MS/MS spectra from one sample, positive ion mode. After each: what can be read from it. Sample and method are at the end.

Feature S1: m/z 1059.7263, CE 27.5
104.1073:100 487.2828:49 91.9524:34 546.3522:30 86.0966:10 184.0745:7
Low-mass fragments fit 104.1073 C5H14NO+, 86.0966 C5H12N+. Possible markers: 104.1073 (choline). The spectrum may be mixed. RT 245 s.

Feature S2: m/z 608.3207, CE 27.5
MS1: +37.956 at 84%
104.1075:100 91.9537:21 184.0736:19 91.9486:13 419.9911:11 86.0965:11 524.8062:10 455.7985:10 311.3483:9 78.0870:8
Low-mass fragments fit 104.1075 C5H14NO+, 86.0965 C5H12N+. Possible markers: 104.1075 (choline). Candidate ion formulas, none certain: C28H51NO11P+ (43% of fragment height). RT 247 s.

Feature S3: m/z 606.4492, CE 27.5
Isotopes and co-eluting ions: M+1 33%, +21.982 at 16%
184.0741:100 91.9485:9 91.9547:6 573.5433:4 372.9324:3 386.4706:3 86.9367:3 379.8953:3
Tentatively the lipid LPC 24:1 (C32H64NO7P, [M+H]+). A better scan would help confirm this. Confidence 0.56. RT 340 s.
Fragment ions: 184.0741 C5H15NO4P+

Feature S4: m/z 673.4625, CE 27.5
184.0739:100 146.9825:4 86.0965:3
Ion formula C34H68NNaO8P+; adduct and structure open. Class: Glycerophospholipids. The selected precursor is its M+1 isotope peak. Confidence 0.92. The spectrum may be mixed. RT 353 s.

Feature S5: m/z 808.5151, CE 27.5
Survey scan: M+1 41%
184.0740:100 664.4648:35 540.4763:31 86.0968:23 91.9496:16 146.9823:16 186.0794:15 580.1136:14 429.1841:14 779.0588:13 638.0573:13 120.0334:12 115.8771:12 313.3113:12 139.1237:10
Probably PS 38:6, C44H74NO10P, as [M+H]+. A better scan would help confirm this. Confidence 0.89. RT 431 s.
Fragment ions: 313.3113 C20H41O2+; 184.0740 C5H15NO4P+; 86.0968 C5H12N+

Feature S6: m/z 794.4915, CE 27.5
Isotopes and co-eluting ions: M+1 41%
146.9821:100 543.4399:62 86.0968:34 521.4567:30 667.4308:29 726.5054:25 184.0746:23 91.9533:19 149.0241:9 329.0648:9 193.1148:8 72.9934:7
Low-mass fragments fit 86.0968 C5H12N+, 72.9934 C2HO3+. RT 433 s.

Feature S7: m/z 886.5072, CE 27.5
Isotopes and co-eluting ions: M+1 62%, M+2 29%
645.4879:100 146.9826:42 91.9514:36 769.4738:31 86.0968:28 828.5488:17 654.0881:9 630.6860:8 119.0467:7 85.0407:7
Low-mass fragments fit 86.0968 C5H12N+, 85.0407 C3H5N2O+. Possible markers: 86.0968 (leucine or isoleucine immonium). RT 465 s.

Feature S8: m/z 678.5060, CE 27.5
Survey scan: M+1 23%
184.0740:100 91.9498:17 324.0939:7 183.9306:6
Probably PC 28:0, C36H72NO8P, as [M+H]+. Confidence 0.82. RT 490 s.
Fragment ions: 184.0740 C5H15NO4P+

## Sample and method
Mass spectrometer: Thermo Q Exactive Orbitrap
This injection: run type: pooled QC; material: Blood (plasma); chromatography: Reversed phase; Thermo Acclaim C30 (150 x 2.1mm,3um)
Dataset: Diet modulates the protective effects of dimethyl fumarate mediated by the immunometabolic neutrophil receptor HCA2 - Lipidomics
